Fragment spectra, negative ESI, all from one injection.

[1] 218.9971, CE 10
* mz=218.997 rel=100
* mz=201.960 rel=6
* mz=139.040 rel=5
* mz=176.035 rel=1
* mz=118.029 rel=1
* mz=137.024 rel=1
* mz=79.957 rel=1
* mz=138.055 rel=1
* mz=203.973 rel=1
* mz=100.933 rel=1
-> Likely formula C7H8O6S ([M-H]-, ion C7H7O6S-).

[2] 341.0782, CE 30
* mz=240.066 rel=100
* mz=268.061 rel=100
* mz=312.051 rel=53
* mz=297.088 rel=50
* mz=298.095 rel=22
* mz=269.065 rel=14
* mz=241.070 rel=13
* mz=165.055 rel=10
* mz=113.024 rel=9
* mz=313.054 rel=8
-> Best ion formula, uncertain: C17H13N2O6-. Confidence 0.54.
Peak formulas, by exact mass: 312.051: C16H10NO6- | 297.088: C16H13N2O4- | 268.061: C15H10NO4- | 240.066: C14H10NO3- | 165.055: C9H9O3- | 113.024: C5H5O3-

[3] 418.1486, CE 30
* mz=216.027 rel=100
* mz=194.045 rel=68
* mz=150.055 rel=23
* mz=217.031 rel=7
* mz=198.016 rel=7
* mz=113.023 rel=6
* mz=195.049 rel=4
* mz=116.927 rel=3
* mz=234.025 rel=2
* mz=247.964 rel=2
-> Ranked ion formulas (unconfirmed): C16H24N3O10-, score 0.11. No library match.

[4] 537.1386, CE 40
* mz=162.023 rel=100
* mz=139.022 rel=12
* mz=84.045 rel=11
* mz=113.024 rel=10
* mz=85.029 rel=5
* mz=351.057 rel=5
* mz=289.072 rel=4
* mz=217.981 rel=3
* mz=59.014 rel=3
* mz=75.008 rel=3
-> Fragments with one fitting formula: 113.024 C5H5O3-, 84.045 C4H6NO-. Ranked ion formulas (unconfirmed): C24H29N2O8S2-, score 0.08. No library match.

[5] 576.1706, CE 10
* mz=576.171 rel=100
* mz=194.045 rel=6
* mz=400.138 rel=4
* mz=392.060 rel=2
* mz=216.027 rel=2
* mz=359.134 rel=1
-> Mass differences fit C6H8O6 to 400.138. Ranked ion formulas (unconfirmed): C20H35NO16P-, score 0.58. If C20H35NO16P-: assigned ions: 400.138 C14H27NO10P-, 392.060 C10H19NO13P-, 359.134 C16H23O9-, 216.027 C4H11NO7P-, 194.045 C9H8NO4-. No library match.

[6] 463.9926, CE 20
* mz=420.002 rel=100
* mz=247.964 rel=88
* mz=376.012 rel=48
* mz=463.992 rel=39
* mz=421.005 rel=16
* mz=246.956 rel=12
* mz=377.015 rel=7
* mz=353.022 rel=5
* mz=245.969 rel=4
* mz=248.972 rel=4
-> Mass differences fit CO2 to 420.002. Ranked ion formulas (unconfirmed): C18H10NO12S-, score 0.09. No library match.

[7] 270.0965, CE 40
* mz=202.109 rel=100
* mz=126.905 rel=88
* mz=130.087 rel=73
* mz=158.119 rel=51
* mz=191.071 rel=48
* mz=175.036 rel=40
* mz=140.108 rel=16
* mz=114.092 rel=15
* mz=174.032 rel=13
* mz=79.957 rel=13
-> No formula scored well. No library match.

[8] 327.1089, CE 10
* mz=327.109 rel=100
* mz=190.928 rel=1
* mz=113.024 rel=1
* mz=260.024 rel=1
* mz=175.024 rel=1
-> Best ion formula, uncertain: C15H19O8-.

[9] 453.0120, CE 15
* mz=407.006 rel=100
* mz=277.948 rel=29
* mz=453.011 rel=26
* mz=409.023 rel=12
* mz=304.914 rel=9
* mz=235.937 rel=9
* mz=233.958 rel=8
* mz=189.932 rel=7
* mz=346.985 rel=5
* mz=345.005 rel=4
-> Mass differences fit CO2 to 409.023, CH2O2 to 407.006. Ranked ion formulas (unconfirmed): C15H15Cl2N2O10-, score 0.18. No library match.

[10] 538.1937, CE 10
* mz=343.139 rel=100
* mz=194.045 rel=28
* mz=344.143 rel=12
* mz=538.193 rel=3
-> Ranked ion formulas (unconfirmed): C25H32NO12-, score 0.60. The first would be C25H33NO12 as [M-H]-. If C25H32NO12-: main product ions: 343.139 C16H23O8-, 194.045 C9H8NO4-. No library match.

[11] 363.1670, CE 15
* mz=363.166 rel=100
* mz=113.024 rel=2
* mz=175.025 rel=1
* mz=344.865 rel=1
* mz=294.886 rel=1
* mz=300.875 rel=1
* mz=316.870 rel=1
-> Best ion formula, uncertain: C16H27O9-.

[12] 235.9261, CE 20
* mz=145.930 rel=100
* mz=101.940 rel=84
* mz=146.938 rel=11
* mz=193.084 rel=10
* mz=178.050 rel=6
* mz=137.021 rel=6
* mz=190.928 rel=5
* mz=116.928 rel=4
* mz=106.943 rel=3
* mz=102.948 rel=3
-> Likely inorganic or metal-containing ion. Confidence 0.80.

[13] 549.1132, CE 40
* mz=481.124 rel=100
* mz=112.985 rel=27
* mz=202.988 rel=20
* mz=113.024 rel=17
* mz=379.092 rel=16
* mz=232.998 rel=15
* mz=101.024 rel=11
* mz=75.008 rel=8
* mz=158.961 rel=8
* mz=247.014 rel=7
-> Fragments with one fitting formula: 113.024 C5H5O3-, 101.024 C4H5O3-, 75.008 C2H3O3-. Commonly read as 113.024 (hexuronic acid or hexose fragment), though other structures fit. No formula scored well. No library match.

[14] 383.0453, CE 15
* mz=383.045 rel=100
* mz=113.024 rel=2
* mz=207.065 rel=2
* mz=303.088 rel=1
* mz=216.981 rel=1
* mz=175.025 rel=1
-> Likely formula C16H16O9S ([M-H]-, ion C16H15O9S-). Class: Flavonoids. A better scan would help confirm this. Confidence 0.92.
Peak formulas, by exact mass: 383.045: C16H15O9S- (precursor) | 303.088: C16H15O6- | 216.981: C7H5O6S- | 207.065: C11H11O4- | 175.025: C6H7O6- | 113.024: C5H5O3-

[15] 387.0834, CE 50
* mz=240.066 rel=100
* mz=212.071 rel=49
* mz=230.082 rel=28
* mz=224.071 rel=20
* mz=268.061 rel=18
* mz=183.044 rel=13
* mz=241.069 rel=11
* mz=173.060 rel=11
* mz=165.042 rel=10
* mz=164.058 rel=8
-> Best ion formula, uncertain: C18H15N2O8-. Confidence 0.56.
Peak formulas, by exact mass: 268.061: C15H10NO4- | 240.066: C14H10NO3- | 230.082: C13H12NO3- | 224.071: C14H10NO2- | 212.071: C13H10NO2- | 183.044: C12H7O2- | 173.060: C11H9O2-

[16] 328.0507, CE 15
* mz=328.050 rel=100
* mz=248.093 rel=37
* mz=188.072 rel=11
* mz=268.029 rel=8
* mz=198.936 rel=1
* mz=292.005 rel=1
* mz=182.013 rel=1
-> Mass differences fit C2H4O2 to 268.029, SO3 to 248.093. No formula scored well. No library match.

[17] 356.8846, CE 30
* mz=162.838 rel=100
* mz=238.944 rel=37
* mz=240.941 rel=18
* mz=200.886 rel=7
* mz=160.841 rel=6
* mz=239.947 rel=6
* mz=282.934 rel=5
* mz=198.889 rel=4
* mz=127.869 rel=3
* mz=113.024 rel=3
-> Likely inorganic or metal-containing ion. Confidence 0.80.

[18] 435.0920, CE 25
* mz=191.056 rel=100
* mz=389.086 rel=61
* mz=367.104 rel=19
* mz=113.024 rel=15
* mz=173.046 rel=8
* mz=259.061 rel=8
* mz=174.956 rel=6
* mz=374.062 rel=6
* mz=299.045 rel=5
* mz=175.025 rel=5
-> Mass differences fit CH2O2 to 389.086. Fragments with one fitting formula: 113.024 C5H5O3-. No formula scored well. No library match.

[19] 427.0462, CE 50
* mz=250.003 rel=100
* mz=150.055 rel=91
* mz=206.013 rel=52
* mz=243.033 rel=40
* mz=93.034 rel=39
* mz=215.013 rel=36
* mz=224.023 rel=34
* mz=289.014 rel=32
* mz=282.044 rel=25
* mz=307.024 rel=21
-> Ranked ion formulas (unconfirmed): C16H15N2O10S-, score 0.09. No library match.

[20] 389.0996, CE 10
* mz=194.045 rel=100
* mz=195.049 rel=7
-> Best ion formula, uncertain: C18H17N2O8-. Confidence 0.67.
Peak formulas, by exact mass: 194.045: C9H8NO4-

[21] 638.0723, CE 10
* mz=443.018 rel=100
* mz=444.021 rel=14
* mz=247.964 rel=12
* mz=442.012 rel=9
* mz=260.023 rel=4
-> Ranked ion formulas (unconfirmed): C29H21NO14P-, score 0.11. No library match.

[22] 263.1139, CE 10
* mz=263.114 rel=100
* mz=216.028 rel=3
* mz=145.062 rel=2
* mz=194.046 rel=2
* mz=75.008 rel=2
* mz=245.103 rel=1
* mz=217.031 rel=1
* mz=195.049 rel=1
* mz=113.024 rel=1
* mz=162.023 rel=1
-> Mass differences fit H2O to 245.103. Fragments with one fitting formula: 113.024 C5H5O3-, 75.008 C2H3O3-. Commonly read as 113.024 (hexuronic acid or hexose fragment), though other structures fit. No formula scored well. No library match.

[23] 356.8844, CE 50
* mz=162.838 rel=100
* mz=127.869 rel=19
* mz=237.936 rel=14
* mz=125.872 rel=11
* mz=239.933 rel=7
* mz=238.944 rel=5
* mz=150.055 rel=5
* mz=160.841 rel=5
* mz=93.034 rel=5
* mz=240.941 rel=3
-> Likely inorganic or metal-containing ion. Confidence 0.80.

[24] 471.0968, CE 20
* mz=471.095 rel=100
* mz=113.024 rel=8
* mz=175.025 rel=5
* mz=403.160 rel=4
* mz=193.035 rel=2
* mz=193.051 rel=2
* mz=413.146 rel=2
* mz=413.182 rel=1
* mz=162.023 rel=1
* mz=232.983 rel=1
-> Fragments with one fitting formula: 113.024 C5H5O3-. Commonly read as 113.024 (hexuronic acid or hexose fragment), though other structures fit. No formula scored well. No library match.

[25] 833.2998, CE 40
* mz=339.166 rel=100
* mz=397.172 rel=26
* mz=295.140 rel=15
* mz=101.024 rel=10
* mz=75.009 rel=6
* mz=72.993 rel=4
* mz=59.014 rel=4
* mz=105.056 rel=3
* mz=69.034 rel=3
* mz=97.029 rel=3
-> Fragments with one fitting formula: 101.024 C4H5O3-, 75.009 C2H3O3-. No formula scored well. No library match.

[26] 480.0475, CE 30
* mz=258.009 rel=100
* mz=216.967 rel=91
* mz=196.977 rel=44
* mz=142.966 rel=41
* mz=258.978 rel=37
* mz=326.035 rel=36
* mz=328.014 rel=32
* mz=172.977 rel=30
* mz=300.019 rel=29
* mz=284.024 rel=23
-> Ranked ion formulas (unconfirmed): C16H20NO12P2-, score 0.13. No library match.

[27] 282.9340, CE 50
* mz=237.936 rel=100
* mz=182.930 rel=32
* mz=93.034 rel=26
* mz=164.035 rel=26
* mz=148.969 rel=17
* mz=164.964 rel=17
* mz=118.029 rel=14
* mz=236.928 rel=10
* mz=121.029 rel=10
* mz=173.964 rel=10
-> Best ion formula, uncertain: C9H6Cl3O4-. Confidence 0.59.
Peak formulas, by exact mass: 237.936: C8H5Cl3O2-• | 236.928: C8H4Cl3O2- | 173.964: C7H4Cl2O-• | 121.029: C7H5O2- | 93.034: C6H5O-

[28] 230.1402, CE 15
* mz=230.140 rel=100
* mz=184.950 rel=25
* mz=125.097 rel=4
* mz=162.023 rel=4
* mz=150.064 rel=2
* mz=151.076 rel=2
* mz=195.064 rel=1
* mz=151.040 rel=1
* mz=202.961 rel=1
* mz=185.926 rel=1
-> Best ion formula, uncertain: C11H20NO4-.

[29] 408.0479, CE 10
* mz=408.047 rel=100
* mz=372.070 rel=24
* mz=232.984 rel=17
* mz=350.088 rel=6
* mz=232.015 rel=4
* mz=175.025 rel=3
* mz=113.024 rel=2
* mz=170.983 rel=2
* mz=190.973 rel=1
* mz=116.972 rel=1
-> Mass differences fit HCl to 372.070, C6H8O6 to 232.015. Fragments with one fitting formula: 113.024 C5H5O3-. No formula scored well. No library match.

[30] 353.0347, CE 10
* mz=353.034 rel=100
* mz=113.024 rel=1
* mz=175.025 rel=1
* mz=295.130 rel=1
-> Likely formula C15H14O8S ([M-H]-, ion C15H13O8S-). A better scan would help confirm this. Confidence 0.91.
Peak formulas, by exact mass: 353.034: C15H13O8S- (precursor) | 175.025: C6H7O6- | 113.024: C5H5O3-

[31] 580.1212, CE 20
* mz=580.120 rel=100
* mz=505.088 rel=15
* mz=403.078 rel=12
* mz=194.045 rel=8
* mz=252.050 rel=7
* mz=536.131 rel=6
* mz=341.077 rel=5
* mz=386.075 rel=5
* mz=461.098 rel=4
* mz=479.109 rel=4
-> Mass differences fit CO2 to 536.131, C2H5NO2 to 505.088. Ranked ion formulas (unconfirmed): C25H27NO13P-, score 0.17. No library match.

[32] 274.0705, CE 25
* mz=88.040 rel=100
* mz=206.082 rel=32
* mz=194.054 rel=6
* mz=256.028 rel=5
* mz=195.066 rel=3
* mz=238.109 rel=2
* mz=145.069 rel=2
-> Likely formula C11H13NO3 ([M-H+HCOONa]-, ion C12H13NNaO5-). This ion alone may not settle the call. Confidence 0.82.
Peak formulas, by exact mass: 206.082: C11H12NO3- | 88.040: C3H6NO2-

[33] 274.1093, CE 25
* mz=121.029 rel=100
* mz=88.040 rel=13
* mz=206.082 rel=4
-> Ranked ion formulas (unconfirmed): C15H16NO4-, score 0.82. The first would be C15H17NO4 as [M-H]-. If C15H16NO4-: fragments: 121.029 C7H5O2-, 88.040 C3H6NO2-. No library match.

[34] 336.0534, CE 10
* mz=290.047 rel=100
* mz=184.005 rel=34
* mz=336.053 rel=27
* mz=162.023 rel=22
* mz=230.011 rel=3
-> Mass differences fit CH2O2 to 290.047. Ranked ion formulas (unconfirmed): C15H14NO6S-, score 0.39. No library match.

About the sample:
Organism listed for the study: Homo sapiens
Dataset: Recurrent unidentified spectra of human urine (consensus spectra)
